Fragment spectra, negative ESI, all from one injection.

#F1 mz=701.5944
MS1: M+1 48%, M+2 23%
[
(641.5734, 100.0) <C39H77O6->
(642.5770, 29.8)
(643.5732, 19.0)
(312.2916, 17.9)
(476.2841, 6.4)
(227.2032, 5.2)
(300.9883, 5.0)
(387.2620, 4.5)
(313.2884, 4.3)
(279.2251, 4.2)
]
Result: Best ion formula, uncertain: C41H81O8-. This ion alone may not settle the call. (p = 0.71). RT = 610 s

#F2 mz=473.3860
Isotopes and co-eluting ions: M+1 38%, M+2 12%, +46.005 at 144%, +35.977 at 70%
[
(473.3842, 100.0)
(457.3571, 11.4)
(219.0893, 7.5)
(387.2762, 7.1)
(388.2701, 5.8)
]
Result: Best ion formula, uncertain: C27H53O6-. This ion alone may not settle the call. RT = 610 s

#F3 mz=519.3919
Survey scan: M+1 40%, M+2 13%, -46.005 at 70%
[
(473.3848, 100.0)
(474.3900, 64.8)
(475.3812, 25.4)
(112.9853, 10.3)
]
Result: Ion formula C28H55O8-; adduct and structure open. This scan alone may not settle the call. RT = 610 s

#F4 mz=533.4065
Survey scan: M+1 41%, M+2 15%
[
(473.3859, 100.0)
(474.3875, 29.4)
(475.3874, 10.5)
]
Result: Ranked ion formulas (unconfirmed): C29H57O8- 0.52. Losses from the precursor: C2H4O2 to 473.3859. RT = 611 s

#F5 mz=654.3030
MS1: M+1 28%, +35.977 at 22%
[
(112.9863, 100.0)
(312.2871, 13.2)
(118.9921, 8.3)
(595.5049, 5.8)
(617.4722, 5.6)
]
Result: No annotation. RT = 612 s

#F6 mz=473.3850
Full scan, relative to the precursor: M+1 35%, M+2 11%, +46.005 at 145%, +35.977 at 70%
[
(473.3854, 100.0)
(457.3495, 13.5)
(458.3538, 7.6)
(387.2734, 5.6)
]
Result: Best ion formula, uncertain: C27H53O6-. This ion alone may not settle the call. RT = 612 s

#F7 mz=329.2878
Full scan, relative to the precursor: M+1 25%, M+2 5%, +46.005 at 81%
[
(329.2880, 100.0) <C20H41OS- (precursor)>
(313.2578, 16.6) <C19H37OS->
(311.2780, 11.9) <C20H39S->
(283.2654, 6.5)
(221.1559, 3.9)
(312.2838, 3.1)
(315.2574, 1.7)
(314.2676, 1.6)
(314.2579, 1.5)
(284.2687, 1.5)
]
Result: Best ion formula, uncertain: C20H41OS-. This scan alone may not settle the call. (p = 0.70). RT = 614 s

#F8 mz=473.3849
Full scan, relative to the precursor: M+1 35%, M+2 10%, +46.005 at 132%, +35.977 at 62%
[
(473.3861, 100.0) <C27H53O6- (precursor)>
(457.3537, 29.8) <C26H49O6->
(219.0873, 9.0) <C9H15O6->
(209.1913, 6.8) <C14H25O->
(220.0899, 5.8)
]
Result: Best ion formula, uncertain: C27H53O6-. This scan alone may not settle the call. (p = 0.82). RT = 616 s

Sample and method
MS platform: Bruker timsTOF
Study design: Seasonal survey of the red alga Asparagopsis taxiformis at Mediterranean sites, linking metabolite profiles to season and seawater temperature. Extracts of gametophytes were separated into crude and vacuum liquid chromatography fractions and profiled by LC-MS/MS.
Run type: blank
Data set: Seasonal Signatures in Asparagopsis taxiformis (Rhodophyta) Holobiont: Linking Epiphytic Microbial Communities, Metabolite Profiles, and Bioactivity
